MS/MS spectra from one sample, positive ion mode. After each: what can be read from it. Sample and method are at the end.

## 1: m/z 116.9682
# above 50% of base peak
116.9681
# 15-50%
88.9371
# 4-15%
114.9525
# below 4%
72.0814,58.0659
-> Reads as inorganic or metal-containing ion. RT 916 s.

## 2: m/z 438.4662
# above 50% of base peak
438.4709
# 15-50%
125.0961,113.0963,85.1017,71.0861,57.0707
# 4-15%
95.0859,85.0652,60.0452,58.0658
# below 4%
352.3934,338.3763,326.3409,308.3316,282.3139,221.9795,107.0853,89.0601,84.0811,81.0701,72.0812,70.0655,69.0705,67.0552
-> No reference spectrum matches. Tentative formulas, best first: C29H60NO+ (score 0.81, explains 69%). If right, neutral C29H59NO, [M+H]+. Assuming C29H60NO+: main product ions: 308.3316 C21H42N+, 125.0961 C8H13O+, 113.0963 C7H13O+, 107.0853 C8H11+, 95.0859 C7H11+, 85.1017 C6H13+, 85.0652 C5H9O+, 84.0811 C5H10N+, 81.0701 C6H9+, 72.0812 C4H10N+, 71.0861 C5H11+, 70.0655 C4H8N+, 69.0705 C5H9+, 67.0552 C5H7+, 60.0452 C2H6NO+, 58.0658 C3H8N+, 57.0707 C4H9+. RT 917 s.

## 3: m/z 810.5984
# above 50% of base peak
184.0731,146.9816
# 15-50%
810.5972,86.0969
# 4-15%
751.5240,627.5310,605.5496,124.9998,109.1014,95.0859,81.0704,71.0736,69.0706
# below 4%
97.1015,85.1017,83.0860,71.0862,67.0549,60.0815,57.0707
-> Likely formula C46H84NO8P ([M+H]+, ion C46H85NO8P+). RT 917 s.
Peak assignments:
  69.0706 C5H9+
  81.0704 C6H9+
  86.0969 C5H12N+
  95.0859 C7H11+
  109.1014 C8H13+
  124.9998 C2H6O4P+
  184.0731 C5H15NO4P+
  810.5972 C46H85NO8P+ (precursor)

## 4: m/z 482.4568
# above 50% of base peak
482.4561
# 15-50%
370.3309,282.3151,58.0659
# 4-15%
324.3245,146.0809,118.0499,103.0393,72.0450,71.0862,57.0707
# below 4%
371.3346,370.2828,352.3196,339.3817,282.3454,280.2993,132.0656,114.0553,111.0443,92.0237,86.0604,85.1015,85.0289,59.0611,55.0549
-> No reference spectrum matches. No formula scored well. Small ions: 118.0499 C4H8NO3+, 103.0393 C4H7O3+, 86.0604 C4H8NO+, 85.1015 C6H13+, 72.0450 C3H6NO+, 71.0862 C5H11+. RT 919 s.

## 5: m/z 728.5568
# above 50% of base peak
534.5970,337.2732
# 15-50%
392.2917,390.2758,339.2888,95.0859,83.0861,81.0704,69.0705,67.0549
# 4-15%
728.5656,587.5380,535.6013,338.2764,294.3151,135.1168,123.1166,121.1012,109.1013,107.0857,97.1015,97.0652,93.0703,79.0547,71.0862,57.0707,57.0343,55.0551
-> Likely formula C41H78NO7P ([M+H]+, ion C41H79NO7P+). Class: Glycerophospholipids. RT 919 s.
Peak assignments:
  55.0551 C4H7+
  57.0343 C3H5O+
  57.0707 C4H9+
  67.0549 C5H7+
  69.0705 C5H9+
  71.0862 C5H11+
  79.0547 C6H7+
  81.0704 C6H9+
  83.0861 C6H11+
  93.0703 C7H9+
  95.0859 C7H11+
  97.0652 C6H9O+
  97.1015 C7H13+
  107.0857 C8H11+
  109.1013 C8H13+
  121.1012 C9H13+
  123.1166 C9H15+
  135.1168 C10H15+
  534.5970 C37H76N+ loss of C4H3O7P
  728.5656 C41H79NO7P+ (precursor)

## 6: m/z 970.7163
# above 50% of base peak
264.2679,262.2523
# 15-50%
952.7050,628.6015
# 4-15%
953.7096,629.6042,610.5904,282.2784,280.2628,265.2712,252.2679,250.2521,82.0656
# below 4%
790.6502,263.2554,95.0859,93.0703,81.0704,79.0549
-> The ion is C54H100NO13+. RT 920 s.

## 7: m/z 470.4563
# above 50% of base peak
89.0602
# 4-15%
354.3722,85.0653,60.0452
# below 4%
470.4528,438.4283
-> Best ion formula, uncertain: C29H60NO3+. RT 921 s.
Peak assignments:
  60.0452 C2H6NO+
  85.0653 C5H9O+
  470.4528 C29H60NO3+ (precursor)

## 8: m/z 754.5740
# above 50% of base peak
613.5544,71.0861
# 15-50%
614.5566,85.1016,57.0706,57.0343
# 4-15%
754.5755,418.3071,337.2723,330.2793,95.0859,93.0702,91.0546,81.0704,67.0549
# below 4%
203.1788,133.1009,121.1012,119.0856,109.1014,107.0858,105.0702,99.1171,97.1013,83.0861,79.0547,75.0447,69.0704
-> Best ion formula, uncertain: C43H81NO7P+. RT 922 s.
Peak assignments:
  57.0343 C3H5O+
  57.0706 C4H9+
  67.0549 C5H7+
  71.0861 C5H11+
  81.0704 C6H9+
  85.1016 C6H13+
  91.0546 C7H7+
  93.0702 C7H9+
  95.0859 C7H11+
  330.2793 C22H36NO+
  754.5755 C43H81NO7P+ (precursor)

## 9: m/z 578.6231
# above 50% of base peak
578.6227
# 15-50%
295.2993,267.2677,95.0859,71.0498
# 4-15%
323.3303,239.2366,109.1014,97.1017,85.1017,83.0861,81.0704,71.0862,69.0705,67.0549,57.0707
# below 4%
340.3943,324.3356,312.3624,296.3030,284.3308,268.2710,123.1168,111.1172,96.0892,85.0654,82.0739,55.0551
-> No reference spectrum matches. No formula scored well. Small ions: 123.1168 C9H15+, 111.1172 C8H15+, 109.1014 C8H13+, 97.1017 C7H13+, 95.0859 C7H11+, 85.1017 C6H13+, 85.0654 C5H9O+, 83.0861 C6H11+, 81.0704 C6H9+, 71.0862 C5H11+, 71.0498 C4H7O+, 69.0705 C5H9+, 67.0549 C5H7+. RT 928 s.

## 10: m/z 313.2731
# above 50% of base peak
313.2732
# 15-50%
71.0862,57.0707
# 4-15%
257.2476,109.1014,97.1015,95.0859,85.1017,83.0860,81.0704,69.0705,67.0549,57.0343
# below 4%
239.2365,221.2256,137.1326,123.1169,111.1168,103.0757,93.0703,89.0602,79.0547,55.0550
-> Likely the lipid MG 16:0 (C19H38O4, [M+H-H2O]+). RT 928 s.
Peak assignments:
  55.0550 C4H7+
  57.0343 C3H5O+
  57.0707 C4H9+
  67.0549 C5H7+
  69.0705 C5H9+
  71.0862 C5H11+
  81.0704 C6H9+
  83.0860 C6H11+
  85.1017 C6H13+
  95.0859 C7H11+
  97.1015 C7H13+
  103.0757 C5H11O2+
  109.1014 C8H13+
  111.1168 C8H15+
  123.1169 C9H15+ loss of C10H22O3
  137.1326 C10H17+ loss of C9H20O3
  257.2476 C16H33O2+ loss of C3H4O
  313.2732 C19H37O3+ (precursor)

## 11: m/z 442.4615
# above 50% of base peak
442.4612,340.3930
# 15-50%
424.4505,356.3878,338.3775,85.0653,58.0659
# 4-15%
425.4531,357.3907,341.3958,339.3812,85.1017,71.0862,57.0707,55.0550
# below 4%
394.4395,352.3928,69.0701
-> The ion is C28H60NO2+. RT 929 s.

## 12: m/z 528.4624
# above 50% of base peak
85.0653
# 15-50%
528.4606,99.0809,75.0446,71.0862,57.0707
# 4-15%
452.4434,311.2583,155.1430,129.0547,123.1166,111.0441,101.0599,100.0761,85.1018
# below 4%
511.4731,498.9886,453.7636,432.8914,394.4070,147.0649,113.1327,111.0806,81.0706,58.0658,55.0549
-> Best ion formula, uncertain: C31H62NO5+. RT 930 s.
Peak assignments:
  57.0707 C4H9+
  71.0862 C5H11+
  75.0446 C3H7O2+
  85.0653 C5H9O+
  85.1018 C6H13+
  99.0809 C6H11O+
  100.0761 C5H10NO+
  101.0599 C5H9O2+
  111.0441 C6H7O2+
  123.1166 C9H15+
  129.0547 C6H9O3+
  155.1430 C10H19O+
  311.2583 C19H35O3+
  528.4606 C31H62NO5+ (precursor)

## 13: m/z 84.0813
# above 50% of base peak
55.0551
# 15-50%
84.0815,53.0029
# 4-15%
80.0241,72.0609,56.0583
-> Best ion formula, uncertain: C5H10N+. RT 930 s.
Peak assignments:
  55.0551 C4H7+ loss of CH3N
  84.0815 C5H10N+ (precursor)

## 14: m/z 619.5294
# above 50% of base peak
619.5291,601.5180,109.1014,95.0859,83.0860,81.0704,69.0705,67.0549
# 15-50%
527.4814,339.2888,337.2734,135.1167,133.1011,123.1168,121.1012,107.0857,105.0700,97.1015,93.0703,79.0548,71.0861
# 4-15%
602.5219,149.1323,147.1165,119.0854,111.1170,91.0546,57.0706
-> Likely formula C39H70O5 ([M+H]+, ion C39H71O5+). RT 931 s.
Peak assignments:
  57.0706 C4H9+
  67.0549 C5H7+
  69.0705 C5H9+
  71.0861 C5H11+
  79.0548 C6H7+
  81.0704 C6H9+
  83.0860 C6H11+
  91.0546 C7H7+
  93.0703 C7H9+
  95.0859 C7H11+
  97.1015 C7H13+
  105.0700 C8H9+
  107.0857 C8H11+
  109.1014 C8H13+
  111.1170 C8H15+
  119.0854 C9H11+
  121.1012 C9H13+
  123.1168 C9H15+
  133.1011 C10H13+
  135.1167 C10H15+
  147.1165 C11H15+
  149.1323 C11H17+
  337.2734 C21H37O3+
  619.5291 C39H71O5+ (precursor)

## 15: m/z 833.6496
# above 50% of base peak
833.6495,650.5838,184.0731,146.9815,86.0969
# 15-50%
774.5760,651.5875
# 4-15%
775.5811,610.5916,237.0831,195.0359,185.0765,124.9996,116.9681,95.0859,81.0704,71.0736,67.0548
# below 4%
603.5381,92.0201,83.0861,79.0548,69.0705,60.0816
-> The ion is C47H91N2NaO6P+. Class: Sphingolipids. RT 932 s.
Peak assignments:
  67.0548 C5H7+
  81.0704 C6H9+
  86.0969 C5H12N+
  95.0859 C7H11+
  146.9815 C2H5NaO4P+
  833.6495 C47H91N2NaO6P+ (precursor)

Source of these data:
Organism or sample type: Homo sapiens
MS platform: Q-Exactive MS
Study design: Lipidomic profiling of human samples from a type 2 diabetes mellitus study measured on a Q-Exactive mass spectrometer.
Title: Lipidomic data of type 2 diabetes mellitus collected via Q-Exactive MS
